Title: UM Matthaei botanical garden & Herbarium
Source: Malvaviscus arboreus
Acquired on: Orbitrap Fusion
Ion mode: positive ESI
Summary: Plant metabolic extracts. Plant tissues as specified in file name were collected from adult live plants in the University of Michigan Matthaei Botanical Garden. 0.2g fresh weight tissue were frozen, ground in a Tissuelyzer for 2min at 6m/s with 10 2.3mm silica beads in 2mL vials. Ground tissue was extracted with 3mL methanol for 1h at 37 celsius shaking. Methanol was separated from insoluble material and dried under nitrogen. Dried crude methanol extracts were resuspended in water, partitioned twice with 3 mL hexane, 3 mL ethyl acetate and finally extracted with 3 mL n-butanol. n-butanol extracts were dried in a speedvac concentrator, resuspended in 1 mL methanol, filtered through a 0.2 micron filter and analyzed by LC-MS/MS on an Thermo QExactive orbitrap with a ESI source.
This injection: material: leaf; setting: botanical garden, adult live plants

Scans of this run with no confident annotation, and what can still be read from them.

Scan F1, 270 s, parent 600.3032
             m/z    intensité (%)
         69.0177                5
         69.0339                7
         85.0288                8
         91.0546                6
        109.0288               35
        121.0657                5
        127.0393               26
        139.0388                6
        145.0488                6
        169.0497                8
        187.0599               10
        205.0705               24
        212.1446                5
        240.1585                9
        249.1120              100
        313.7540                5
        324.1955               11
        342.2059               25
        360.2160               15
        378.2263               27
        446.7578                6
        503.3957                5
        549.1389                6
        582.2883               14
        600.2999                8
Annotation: Tentative composition C29H46NO12+. This scan alone may not settle the call. Confidence 0.89.
Peaks:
  600.2999 C29H46NO12+ precursor
  378.2263 C21H32NO5+
  360.2160 C21H30NO4+
  342.2059 C21H28NO3+
  324.1955 C21H26NO2+
  249.1120 C14H17O4+
  240.1585 C13H22NO3+
  212.1446 C15H18N+
  205.0705 C8H13O6+
  187.0599 C8H11O5+
  169.0497 C8H9O4+
  145.0488 C6H9O4+
  139.0388 C7H7O3+
  127.0393 C6H7O3+
  121.0657 C8H9O+
  109.0288 C6H5O2+
  91.0546 C7H7+
  85.0288 C4H5O2+
  69.0339 C4H5O+

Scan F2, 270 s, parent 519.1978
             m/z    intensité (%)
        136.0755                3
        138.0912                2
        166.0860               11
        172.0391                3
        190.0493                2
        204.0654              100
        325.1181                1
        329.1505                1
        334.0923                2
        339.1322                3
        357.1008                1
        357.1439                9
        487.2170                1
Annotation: Candidate ion formulas, none certain: C25H31N2O10+ 0.48. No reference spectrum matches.

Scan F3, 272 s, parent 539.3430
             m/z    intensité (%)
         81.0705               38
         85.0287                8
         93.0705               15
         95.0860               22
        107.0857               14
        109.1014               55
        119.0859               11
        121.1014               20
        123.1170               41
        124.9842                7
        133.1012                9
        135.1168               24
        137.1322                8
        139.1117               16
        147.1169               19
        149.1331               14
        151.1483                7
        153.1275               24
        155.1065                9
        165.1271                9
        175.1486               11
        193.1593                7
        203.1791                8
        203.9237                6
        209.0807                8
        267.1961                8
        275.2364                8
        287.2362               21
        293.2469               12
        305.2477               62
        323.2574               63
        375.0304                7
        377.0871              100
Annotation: Tentative composition C26H51O11+. This ion alone may not settle the call. Confidence 0.52.
Peaks:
  293.2469 C19H33O2+
  287.2362 C20H31O+
  275.2364 C19H31O+
  267.1961 C16H27O3+
  209.0807 C11H13O4+
  203.1791 C15H23+
  193.1593 C13H21O+
  175.1486 C13H19+
  165.1271 C11H17O+
  155.1065 C9H15O2+
  153.1275 C10H17O+
  151.1483 C11H19+
  149.1331 C11H17+
  147.1169 C11H15+
  139.1117 C9H15O+
  137.1322 C10H17+
  135.1168 C10H15+
  133.1012 C10H13+
  123.1170 C9H15+
  121.1014 C9H13+
  119.0859 C9H11+
  109.1014 C8H13+
  107.0857 C8H11+
  95.0860 C7H11+
  93.0705 C7H9+
  85.0287 C4H5O2+
  81.0705 C6H9+
